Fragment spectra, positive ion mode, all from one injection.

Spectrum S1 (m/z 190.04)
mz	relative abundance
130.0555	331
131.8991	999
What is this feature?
Likely inorganic or metal-containing ion. A better scan would help confirm this. Eluted at 1000 s.

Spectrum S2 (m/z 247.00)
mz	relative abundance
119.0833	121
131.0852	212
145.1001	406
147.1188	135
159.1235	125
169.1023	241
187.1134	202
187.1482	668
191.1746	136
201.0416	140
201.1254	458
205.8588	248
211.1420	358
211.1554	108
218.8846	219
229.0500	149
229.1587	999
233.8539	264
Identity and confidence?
Likely inorganic or metal-containing ion. A better scan would help confirm this. Eluted at 1025 s.

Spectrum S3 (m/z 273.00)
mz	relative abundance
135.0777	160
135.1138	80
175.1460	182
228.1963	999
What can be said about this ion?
Likely inorganic or metal-containing ion. A better scan would help confirm this. Eluted at 997 s.

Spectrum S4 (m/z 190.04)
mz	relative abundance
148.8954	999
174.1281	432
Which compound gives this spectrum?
Likely inorganic or metal-containing ion. A better scan would help confirm this. Eluted at 1029 s.

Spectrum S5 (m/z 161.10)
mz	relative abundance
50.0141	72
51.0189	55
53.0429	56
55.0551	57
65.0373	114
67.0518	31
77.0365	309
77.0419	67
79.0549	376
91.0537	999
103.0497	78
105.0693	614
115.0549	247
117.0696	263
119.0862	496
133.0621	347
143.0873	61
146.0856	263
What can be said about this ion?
Formula: undetermined. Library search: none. Eluted at 1027 s.

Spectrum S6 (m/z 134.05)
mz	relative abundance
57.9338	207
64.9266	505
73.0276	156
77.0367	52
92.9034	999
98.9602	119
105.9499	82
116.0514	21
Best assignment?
Likely inorganic or metal-containing ion. Eluted at 1006 s.

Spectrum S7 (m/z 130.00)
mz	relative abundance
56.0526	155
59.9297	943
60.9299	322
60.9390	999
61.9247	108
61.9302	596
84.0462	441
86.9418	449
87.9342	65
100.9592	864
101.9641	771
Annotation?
Likely inorganic or metal-containing ion. Eluted at 999 s.

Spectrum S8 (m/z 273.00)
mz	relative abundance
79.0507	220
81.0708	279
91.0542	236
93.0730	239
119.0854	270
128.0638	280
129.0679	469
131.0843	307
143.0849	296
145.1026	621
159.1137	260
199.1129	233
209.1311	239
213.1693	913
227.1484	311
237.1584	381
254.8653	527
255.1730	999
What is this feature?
Likely inorganic or metal-containing ion. A better scan would help confirm this. Eluted at 1026 s.

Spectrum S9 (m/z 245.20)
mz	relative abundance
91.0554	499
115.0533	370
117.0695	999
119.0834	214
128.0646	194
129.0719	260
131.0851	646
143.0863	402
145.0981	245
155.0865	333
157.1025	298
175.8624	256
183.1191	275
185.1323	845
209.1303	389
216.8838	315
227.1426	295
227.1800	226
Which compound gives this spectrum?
Likely inorganic or metal-containing ion. A better scan would help confirm this. Eluted at 1028 s.

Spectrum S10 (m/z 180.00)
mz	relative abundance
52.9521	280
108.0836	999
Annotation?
Likely inorganic or metal-containing ion. A better scan would help confirm this. Eluted at 1007 s.

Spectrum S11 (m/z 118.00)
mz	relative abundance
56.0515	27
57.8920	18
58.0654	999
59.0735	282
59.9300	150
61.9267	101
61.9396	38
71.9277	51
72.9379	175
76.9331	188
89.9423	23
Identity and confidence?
Likely inorganic or metal-containing ion. A better scan would help confirm this. Eluted at 1014 s.

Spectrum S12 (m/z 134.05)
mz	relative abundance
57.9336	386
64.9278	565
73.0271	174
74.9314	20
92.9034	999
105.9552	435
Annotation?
Likely inorganic or metal-containing ion. Eluted at 1039 s.

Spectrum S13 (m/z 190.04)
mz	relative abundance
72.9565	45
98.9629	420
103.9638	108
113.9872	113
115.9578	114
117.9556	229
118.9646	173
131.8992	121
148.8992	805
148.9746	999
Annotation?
Likely inorganic or metal-containing ion. A better scan would help confirm this. Eluted at 1016 s.

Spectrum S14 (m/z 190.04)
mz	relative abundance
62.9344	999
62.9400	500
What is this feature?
Likely inorganic or metal-containing ion. A better scan would help confirm this. Eluted at 1042 s.

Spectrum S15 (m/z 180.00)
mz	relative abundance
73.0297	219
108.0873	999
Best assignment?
Likely inorganic or metal-containing ion. A better scan would help confirm this. Eluted at 1009 s.

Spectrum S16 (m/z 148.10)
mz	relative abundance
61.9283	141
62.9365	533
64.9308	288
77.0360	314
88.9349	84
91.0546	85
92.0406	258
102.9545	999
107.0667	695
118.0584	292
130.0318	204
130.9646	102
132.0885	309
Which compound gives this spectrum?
Likely inorganic or metal-containing ion. A better scan would help confirm this. Eluted at 1026 s.

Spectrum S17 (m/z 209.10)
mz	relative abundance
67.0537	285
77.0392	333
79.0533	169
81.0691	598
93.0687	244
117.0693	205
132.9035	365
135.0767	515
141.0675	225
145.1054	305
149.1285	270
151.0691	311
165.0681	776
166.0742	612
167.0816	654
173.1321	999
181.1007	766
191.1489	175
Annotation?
Likely inorganic or metal-containing ion. A better scan would help confirm this. Eluted at 1028 s.

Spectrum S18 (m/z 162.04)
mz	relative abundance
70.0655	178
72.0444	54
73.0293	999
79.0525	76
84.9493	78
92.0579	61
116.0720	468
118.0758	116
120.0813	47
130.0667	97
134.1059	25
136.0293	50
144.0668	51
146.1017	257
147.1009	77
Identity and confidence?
Low-mass fragments fit 72.0444 C3H6NO+. Formula: undetermined. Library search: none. Eluted at 1028 s.

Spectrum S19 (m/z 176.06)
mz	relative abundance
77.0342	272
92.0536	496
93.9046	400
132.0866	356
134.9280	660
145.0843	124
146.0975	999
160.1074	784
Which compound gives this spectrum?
Likely inorganic or metal-containing ion. A better scan would help confirm this. Eluted at 1029 s.

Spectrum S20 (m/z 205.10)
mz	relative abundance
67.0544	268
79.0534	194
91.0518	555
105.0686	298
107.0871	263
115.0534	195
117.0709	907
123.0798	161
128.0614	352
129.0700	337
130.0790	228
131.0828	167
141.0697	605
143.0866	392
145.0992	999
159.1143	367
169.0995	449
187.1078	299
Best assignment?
Low-mass fragments fit 141.0697 C11H9+, 129.0700 C10H9+, 67.0544 C5H7+. Formula: undetermined. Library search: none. Eluted at 1027 s.

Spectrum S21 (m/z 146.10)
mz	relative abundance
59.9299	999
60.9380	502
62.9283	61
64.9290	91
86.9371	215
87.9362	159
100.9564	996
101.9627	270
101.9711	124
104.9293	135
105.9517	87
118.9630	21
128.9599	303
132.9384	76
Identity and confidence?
Likely inorganic or metal-containing ion. Eluted at 1022 s.

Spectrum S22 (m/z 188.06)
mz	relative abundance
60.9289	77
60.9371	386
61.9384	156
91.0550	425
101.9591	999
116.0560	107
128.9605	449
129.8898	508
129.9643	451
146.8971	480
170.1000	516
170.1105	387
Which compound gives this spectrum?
Likely inorganic or metal-containing ion. A better scan would help confirm this. Eluted at 1029 s.

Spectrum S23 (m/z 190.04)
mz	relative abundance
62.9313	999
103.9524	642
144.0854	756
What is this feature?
Likely inorganic or metal-containing ion. A better scan would help confirm this. Eluted at 1034 s.

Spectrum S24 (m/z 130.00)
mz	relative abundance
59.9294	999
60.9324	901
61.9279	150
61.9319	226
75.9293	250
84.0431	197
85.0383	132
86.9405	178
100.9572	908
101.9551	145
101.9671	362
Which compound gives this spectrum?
Likely inorganic or metal-containing ion. Eluted at 1043 s.

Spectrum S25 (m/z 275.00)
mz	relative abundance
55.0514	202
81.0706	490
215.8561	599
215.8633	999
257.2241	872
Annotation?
Likely inorganic or metal-containing ion. A better scan would help confirm this. Eluted at 1028 s.

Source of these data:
Organism: Mus musculus
Instrument: ABI Sciex 5600 TripleTOF
Material: serum
Treatment: none (chow diet)
Genotype: Ahr knockout (Ahr-/-)
Sample: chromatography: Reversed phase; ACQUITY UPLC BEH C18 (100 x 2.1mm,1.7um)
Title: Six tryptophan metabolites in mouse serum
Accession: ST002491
